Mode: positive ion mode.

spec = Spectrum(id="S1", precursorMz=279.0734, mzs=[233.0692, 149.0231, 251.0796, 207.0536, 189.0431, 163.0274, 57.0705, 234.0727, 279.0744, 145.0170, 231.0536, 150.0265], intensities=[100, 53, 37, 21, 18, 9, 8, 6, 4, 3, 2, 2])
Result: Likely metal adduct ion. Confidence 0.60. Elutes at 5.0 min.

spec = Spectrum(id="S2", precursorMz=236.0723, charge="1+", mzs=[236.0736, 221.0501, 171.1040, 203.0937, 174.0912, 157.0884, 172.0755, 87.0443, 160.0752, 213.9220, 57.0704, 217.1946, 183.9117, 179.1065, 222.0534, 175.0978, 172.1081, 161.0117, 218.0623, 132.0804, 95.0859, 170.0959, 109.1009, 188.0703, 55.9350, 186.0914], intensities=[100, 36, 24, 15, 7, 5, 4, 4, 4, 3, 3, 3, 2, 2, 2, 2, 2, 2, 1, 1, 1, 1, 1, 1, 1, 1], ann=["C12H14NO2S+ precursor", "C11H11NO2S+•", "C12H13N+•", "C12H13NO2+•", "C11H12NO+ loss of CH2OS", "C11H11N+•", "C11H10NO+ loss of CH4OS", "C4H7O2+ loss of C8H7NS", "C10H10NO+ loss of C2H4OS", "", "C4H9+ loss of C8H5NO2S", "", "", "", "", "", "", "", "", "", "", "", "", "", "", ""])
Result: [M+H]+ of C12H13NO2S; best candidate, uncertain: 5-(dimethylamino)naphthalene-1-sulfinic acid, CN(C)c1cccc2c(S(=O)O)cccc12. Likely class: Naphthalenes. Confidence 0.53. Elutes at 5.1 min.
Structure candidates for C12H13NO2S [M+H]+, most likely first: 5-(dimethylamino)naphthalene-1-sulfinic acid, CN(C)c1cccc2c(S(=O)O)cccc12, p=53%; not listed, p=47%

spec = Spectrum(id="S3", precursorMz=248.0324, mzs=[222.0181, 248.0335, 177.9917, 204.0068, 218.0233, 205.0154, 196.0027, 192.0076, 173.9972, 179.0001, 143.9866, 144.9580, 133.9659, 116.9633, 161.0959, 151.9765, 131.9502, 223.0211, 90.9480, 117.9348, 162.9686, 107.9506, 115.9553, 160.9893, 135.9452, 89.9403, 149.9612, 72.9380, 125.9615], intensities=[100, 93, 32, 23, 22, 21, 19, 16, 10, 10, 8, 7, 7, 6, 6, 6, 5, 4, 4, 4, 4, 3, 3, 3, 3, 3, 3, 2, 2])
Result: Tentative formulas, best first: C7H10N3O5S+ 0.13. Neutral losses: CH2O to 218.0233. Elutes at 5.1 min.

spec = Spectrum(id="S4", precursorMz=279.1422, mzs=[149.0231, 233.0692, 87.0444, 69.0340, 251.0796, 111.0441, 57.0706, 189.0431, 207.0536, 155.0699, 99.0444, 89.0601, 173.0807, 129.0545, 163.0275, 131.0702, 83.0496, 279.1439, 234.0730, 150.0268, 73.0290, 143.0700, 145.0171, 101.0598, 125.0595, 81.0340], intensities=[100, 68, 42, 25, 23, 16, 15, 13, 12, 9, 9, 8, 6, 6, 6, 6, 5, 5, 4, 4, 3, 2, 2, 2, 2, 2], ann=["C8H5O3+ loss of C4H18O4", "", "C4H7O2+ loss of C8H16O5", "C4H5O+", "", "C6H7O2+ loss of C6H16O5", "C4H9+", "", "", "", "C5H7O2+ loss of C7H16O5", "C4H9O2+ loss of C8H14O5", "C8H13O4+ loss of C4H10O3", "C6H9O3+ loss of C6H14O4", "", "C6H11O3+ loss of C6H12O4", "C5H7O+ loss of C7H16O6", "C12H23O7+ precursor", "", "", "", "", "", "", "", ""])
Result: Likely formula C12H22O7 ([M+H]+, ion C12H23O7+). A better scan would help confirm this. Confidence 0.82. Elutes at 5.2 min.
Structure candidates for C12H22O7 [M+H]+, most likely first: OCCOCCOC=COC=COCCOCCO, p=15%; OCCOCCOC1COC2C(OCCO)COC12 (in silico), p=4%; not listed, p=81%

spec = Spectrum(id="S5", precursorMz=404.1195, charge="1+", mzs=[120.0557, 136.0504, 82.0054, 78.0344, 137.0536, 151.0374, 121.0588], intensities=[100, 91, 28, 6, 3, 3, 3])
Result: Tentative formulas, best first: C17H18N5O7+ 0.13. Fragments with one fitting formula: 120.0557 C6H6N3+, 78.0344 C5H4N+. Elutes at 6.6 min.

spec = Spectrum(id="S6", precursorMz=537.1467, charge="1+", mzs=[120.0557, 82.0053, 78.0342, 136.0505, 51.0237, 106.0290, 121.0586], intensities=[100, 29, 19, 11, 10, 7, 3], ann=["C6H6N3+", "C4H2O2+•", "C5H4N+", "C6H6N3O+", "C4H3+", "C6H4NO+", ""])
Result: Tentative composition C24H17N12O4+. Confidence 0.78. Elutes at 6.6 min.
Structure candidates for C12H8N6O2 [2M+H]+, most likely first: O=[N+]([O-])c1ccccc1N=Nn1nnc2ccccc21 (in silico), p=13%; 5-(benzotriazol-1-yloxy)-2H-benzotriazol-4-ol, Oc1c(On2nnc3ccccc32)ccc2n[nH]nc12, p=12%; not listed, p=75%

spec = Spectrum(id="S7", precursorMz=328.1950, charge="1+", mzs=[89.0601, 133.0858, 73.0289, 177.1119, 283.1747, 239.1484, 90.0632], intensities=[100, 50, 48, 9, 8, 2, 2], ann=["C4H9O2+ from *CCOCCO", "C6H13O3+ from *CCOCCOCCO", "C3H5O2+", "C8H17O4+ from *CCOCCOCCOCCO", "C12H27O7+ loss of CH3NO", "", ""])
Result: [M+NH4]+ of C13H26O8, probably O=COCCOCCOCCOCCOCCOCCO. Likely class: Carboxylic acids and derivatives. Confidence 0.75. Elutes at 6.8 min.
Structure candidates for C13H26O8 [M+NH4]+, most likely first: O=COCCOCCOCCOCCOCCOCCO, p=75%; not listed, p=25%

spec = Spectrum(id="S8", precursorMz=311.1687, charge="1+", mzs=[89.0601, 73.0289, 133.0858, 177.1121, 90.0635], intensities=[100, 77, 31, 3, 3], ann=["C4H9O2+ from *CCOCCO", "C3H5O2+", "C6H13O3+ from *CCOCCOCCO", "", ""])
Result: [M+H]+ of C13H26O8, probably O=COCCOCCOCCOCCOCCOCCO. Likely class: Carboxylic acids and derivatives. Confidence 0.71. Elutes at 6.8 min.
Structure candidates for C13H26O8 [M+H]+, most likely first: O=COCCOCCOCCOCCOCCOCCO, p=71%; O=C(O)CCOCCOCCOCCOCCOCCO, p=3%; not listed, p=26%

spec = Spectrum(id="S9", precursorMz=269.0771, charge="1+", mzs=[120.0557, 201.0418, 151.0375, 169.0520, 82.0054, 195.0551, 168.0680, 91.0420, 78.0343, 141.0571, 213.0769, 166.0651, 119.0478, 167.0599, 51.0237, 196.0622, 140.0492, 90.0341, 106.0287, 73.0292, 170.0593, 202.0449, 117.0574, 89.0600, 150.0297, 90.0635, 68.0136, 139.0540, 154.0649, 66.0345, 94.0292, 121.0589, 269.0783, 65.0392, 122.0241], intensities=[100, 91, 89, 57, 55, 45, 44, 32, 31, 30, 21, 18, 17, 14, 14, 14, 13, 13, 11, 9, 7, 7, 6, 6, 3, 3, 3, 3, 3, 3, 3, 2, 2, 2, 2], ann=["C6H6N3+ loss of C6H3N3O2", "C9H5N4O2+ loss of C3H4N2", "", "C9H5N4+ loss of C3H4N2O2", "C4H2O2+•", "", "", "C6H5N+•", "C5H4N+ loss of C7H5N5O2", "", "C11H9N4O+ loss of CN2O", "", "C6H5N3+•", "", "C4H3+", "C10H6N5+ loss of C2H3NO2", "", "C6H4N+ loss of C6H5N5O2", "C6H4NO+ loss of C6H5N5O", "", "", "", "", "", "", "", "", "", "", "", "", "", "C12H9N6O2+ precursor", "", ""])
Result: Tentative composition C12H9N6O2+. Confidence 0.57. Elutes at 6.9 min.
Structure candidates for C12H8N6O2 [M+H]+, most likely first: 5-(benzotriazol-1-yloxy)-2H-benzotriazol-4-ol, Oc1c(On2nnc3ccccc32)ccc2n[nH]nc12, p=20%; O=[N+]([O-])c1ccccc1N=Nn1nnc2ccccc21 (in silico), p=7%; not listed, p=73%

spec = Spectrum(id="S10", precursorMz=328.1956, charge="1+", mzs=[89.0601, 133.0858, 73.0290, 177.1120, 283.1743, 134.0891, 90.0634, 239.1480], intensities=[100, 45, 44, 9, 8, 3, 3, 2], ann=["C4H9O2+ from *CCOCCO", "C6H13O3+ from *CCOCCOCCO", "C3H5O2+", "C8H17O4+ from *CCOCCOCCOCCO", "", "", "", ""])
Result: [M+NH4]+ of C13H26O8, probably O=COCCOCCOCCOCCOCCOCCO. Likely class: Carboxylic acids and derivatives. Confidence 0.75. Elutes at 7.7 min.
Structure candidates for C13H26O8 [M+NH4]+, most likely first: O=COCCOCCOCCOCCOCCOCCO, p=75%; not listed, p=25%

spec = Spectrum(id="S11", precursorMz=312.1644, charge="1+", mzs=[73.0289, 89.0601, 133.0858, 239.1484, 177.1117, 195.1227, 151.0960], intensities=[100, 53, 34, 21, 5, 2, 2], ann=["C3H5O2+", "C4H9O2+", "C6H13O3+ loss of C6H13NO5", "C10H23O6+ loss of C2H3NO2", "C8H17O4+ loss of C4H9NO4", "", ""])
Result: Likely formula C12H22O8 ([M+NH4]+, ion C12H26NO8+). Likely class: Carboxylic acids and derivatives. Confidence 0.74. Elutes at 7.9 min.
Structure candidates for C12H22O8 [M+NH4]+, most likely first: O=COCCOCCOCCOCCOCCOC=O (in silico), p=18%; not listed, p=82%

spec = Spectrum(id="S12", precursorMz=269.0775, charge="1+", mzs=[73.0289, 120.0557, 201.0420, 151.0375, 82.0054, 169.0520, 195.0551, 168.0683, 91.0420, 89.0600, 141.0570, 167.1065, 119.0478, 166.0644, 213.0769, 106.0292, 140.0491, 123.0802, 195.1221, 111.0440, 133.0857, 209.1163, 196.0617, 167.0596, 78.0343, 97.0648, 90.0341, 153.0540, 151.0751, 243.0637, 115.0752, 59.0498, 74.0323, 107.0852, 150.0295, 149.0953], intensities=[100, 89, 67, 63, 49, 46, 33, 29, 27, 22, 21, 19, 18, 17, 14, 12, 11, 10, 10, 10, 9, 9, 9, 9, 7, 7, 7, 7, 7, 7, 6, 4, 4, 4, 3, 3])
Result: Fragments with one fitting formula: 133.0857 C6H13O3+, 123.0802 C8H11O+, 120.0557 C6H6N3+, 115.0752 C6H11O2+, 111.0440 C6H7O2+, 97.0648 C6H9O+, 90.0341 C6H4N+, 89.0600 C4H9O2+, 78.0343 C5H4N+, 73.0289 C3H5O2+. Possible markers: 89.0600 (polyethylene glycol unit). Elutes at 8.4 min.

spec = Spectrum(id="S13", precursorMz=400.2166, charge="1+", mzs=[73.0290, 89.0601, 133.0858, 177.1118, 327.2005, 117.0547, 205.1061], intensities=[100, 57, 34, 7, 3, 3, 2], ann=["C3H5O2+", "C4H9O2+", "C6H13O3+", "C8H17O4+", "", "", ""])
Result: Tentative composition C16H34NO10+. Confidence 0.65. Elutes at 8.4 min.
Structure candidates for C16H30O10 [M+NH4]+, most likely first: O=C(O)CCOCCOCCOCCOCCOCCOCCC(=O)O, p=38%; O=COCCOCCOCCOCCOCCOCCOCCOC=O (in silico), p=3%; not listed, p=59%

spec = Spectrum(id="S14", precursorMz=356.1903, charge="1+", mzs=[73.0289, 89.0601, 133.0858, 283.1745, 177.1117, 240.1587, 129.1023, 285.2183, 136.0507, 117.0547, 239.1483, 195.1227], intensities=[100, 67, 40, 9, 9, 5, 4, 4, 2, 2, 2, 2], ann=["C3H5O2+", "C4H9O2+", "C6H13O3+", "", "C8H17O4+ loss of C6H13NO5", "", "", "", "", "", "", ""])
Result: Likely formula C14H26O9 ([M+NH4]+, ion C14H30NO9+). Confidence 0.74. Elutes at 8.6 min.
Structure candidates for C14H26O9 [M+NH4]+, most likely first: O=C(O)CCOCCOCCOCCOCCOCCC(=O)O, p=34%; O=COCCOCCOCCOCCOCCOCCOC=O (in silico), p=6%; not listed, p=60%

spec = Spectrum(id="S15", precursorMz=400.2164, charge="1+", mzs=[73.0289, 89.0600, 133.0858, 177.1119, 117.0549, 327.2011, 74.0323], intensities=[100, 57, 33, 6, 3, 3, 2], ann=["C3H5O2+", "C4H9O2+", "C6H13O3+", "C8H17O4+", "", "", ""])
Result: Tentative composition C16H34NO10+. Confidence 0.65. Elutes at 8.8 min.
Structure candidates for C16H30O10 [M+NH4]+, most likely first: O=C(O)CCOCCOCCOCCOCCOCCOCCC(=O)O, p=38%; O=COCCOCCOCCOCCOCCOCCOCCOC=O (in silico), p=3%; not listed, p=59%

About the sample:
Source given for the study: environmental samples
Material: fracking fluid
Method: carboxylic derivatization
Dataset: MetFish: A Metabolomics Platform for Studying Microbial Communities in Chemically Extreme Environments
